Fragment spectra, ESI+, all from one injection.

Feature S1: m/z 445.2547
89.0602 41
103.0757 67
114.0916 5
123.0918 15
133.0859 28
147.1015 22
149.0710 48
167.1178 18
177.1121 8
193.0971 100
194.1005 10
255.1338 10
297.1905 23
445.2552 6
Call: Formula candidates: C21H37N2O8+ (score 0.21, explains 94%). Low-mass fragments fit 89.0602 C4H9O2+. Often a marker: 89.0602 (polyethylene glycol unit); isomers are possible. Retention 165 s.

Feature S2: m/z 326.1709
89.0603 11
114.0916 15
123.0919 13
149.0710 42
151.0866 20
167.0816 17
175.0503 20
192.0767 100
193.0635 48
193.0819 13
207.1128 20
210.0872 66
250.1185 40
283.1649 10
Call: Tentative composition C15H24N3O5+. Estimated probability 0.65. Retention 165 s.
Peak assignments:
m/z 89.0603 C4H9O2+
m/z 114.0916 C6H12NO+
m/z 123.0919 C7H11N2+
m/z 149.0710 C8H9N2O+
m/z 151.0866 C8H11N2O+
m/z 167.0816 C8H11N2O2+
m/z 175.0503 C9H7N2O2+
m/z 192.0767 C9H10N3O2+
m/z 207.1128 C11H15N2O2+
m/z 210.0872 C9H12N3O3+
m/z 250.1185 C12H16N3O3+ loss of C3H8O2
m/z 283.1649 C14H23N2O4+ loss of HNCO

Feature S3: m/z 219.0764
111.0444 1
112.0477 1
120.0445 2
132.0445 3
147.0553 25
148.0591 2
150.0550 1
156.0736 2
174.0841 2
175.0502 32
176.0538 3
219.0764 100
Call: Ion C11H11N2O3+, likely [M+H]+ of C11H10N2O3; structure open. Estimated probability 0.73. Retention 166 s.
Peak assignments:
m/z 120.0445 C7H6NO+ loss of C4H5NO2
m/z 132.0445 C8H6NO+ loss of C3H5NO2
m/z 147.0553 C8H7N2O+ loss of C3H4O2
m/z 150.0550 C8H8NO2+ loss of C3H3NO
m/z 175.0502 C9H7N2O2+ loss of C2H4O
m/z 219.0764 C11H11N2O3+ precursor

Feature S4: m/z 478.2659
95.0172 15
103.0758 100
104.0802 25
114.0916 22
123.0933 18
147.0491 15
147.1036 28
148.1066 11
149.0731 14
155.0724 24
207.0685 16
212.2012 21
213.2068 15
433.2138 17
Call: Tentative composition C20H41NNaO10+. Another ion of the same compound would help confirm this. Estimated probability 0.63. Retention 167 s.
Peak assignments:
m/z 103.0758 C5H11O2+
m/z 114.0916 C6H12NO+
m/z 147.1036 C7H15O3+
m/z 212.2012 C13H26NO+

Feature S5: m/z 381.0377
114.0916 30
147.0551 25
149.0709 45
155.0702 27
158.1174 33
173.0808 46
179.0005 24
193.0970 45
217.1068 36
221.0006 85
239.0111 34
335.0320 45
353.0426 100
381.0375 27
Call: Mass differences fit CO to 353.0426, CH2O2 to 335.0320. Retention 168 s.

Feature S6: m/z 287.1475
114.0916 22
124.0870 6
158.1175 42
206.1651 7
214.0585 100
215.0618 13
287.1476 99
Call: Tentative composition C13H20N4NaO2+. Another ion of the same compound would help confirm this. Estimated probability 0.67. Retention 169 s.
Peak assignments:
m/z 114.0916 C6H12NO+
m/z 124.0870 C6H10N3+
m/z 158.1175 C8H16NO2+
m/z 206.1651 C12H20N3+ loss of CNNaO2
m/z 214.0585 C9H9N3NaO2+ loss of C4H11N
m/z 287.1476 C13H20N4NaO2+ precursor

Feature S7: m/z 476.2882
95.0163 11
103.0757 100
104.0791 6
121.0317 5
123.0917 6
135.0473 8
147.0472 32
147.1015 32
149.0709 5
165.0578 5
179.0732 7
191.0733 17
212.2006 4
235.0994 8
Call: Tentative composition C20H46NO9S+. Estimated probability 0.69. Retention 169 s.
Peak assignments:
m/z 95.0163 C2H7O2S+
m/z 103.0757 C5H11O2+
m/z 121.0317 C4H9O2S+
m/z 135.0473 C5H11O2S+
m/z 147.0472 C6H11O2S+
m/z 147.1015 C7H15O3+
m/z 165.0578 C6H13O3S+
m/z 179.0732 C7H15O3S+
m/z 191.0733 C8H15O3S+
m/z 212.2006 C13H26NO+

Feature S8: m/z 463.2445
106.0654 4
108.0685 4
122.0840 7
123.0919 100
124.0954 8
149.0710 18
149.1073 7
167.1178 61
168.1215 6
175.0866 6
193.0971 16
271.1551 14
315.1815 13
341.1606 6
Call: Ion C25H31N6O3+, likely [M+H]+ of C25H30N6O3; structure open. Class: Benzene and substituted derivatives. Estimated probability 0.87. Retention 170 s.
Peak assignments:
m/z 106.0654 C7H8N+
m/z 123.0919 C7H11N2+
m/z 149.0710 C8H9N2O+
m/z 149.1073 C9H13N2+
m/z 167.1178 C9H15N2O+
m/z 175.0866 C10H11N2O+
m/z 193.0971 C10H13N2O2+
m/z 315.1815 C17H23N4O2+
m/z 341.1606 C18H21N4O3+

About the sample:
Source: Homo sapiens
Instrument: Q Exactive
Preparation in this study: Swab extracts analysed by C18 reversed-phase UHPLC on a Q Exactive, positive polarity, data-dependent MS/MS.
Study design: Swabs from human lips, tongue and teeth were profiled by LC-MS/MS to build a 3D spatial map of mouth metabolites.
Method: C18 RP-UHPLC, Q Exactive, positive mode
Material: mouth swab
Dataset: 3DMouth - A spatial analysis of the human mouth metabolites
Keywords: Human, Swab, Mouth, Teeth
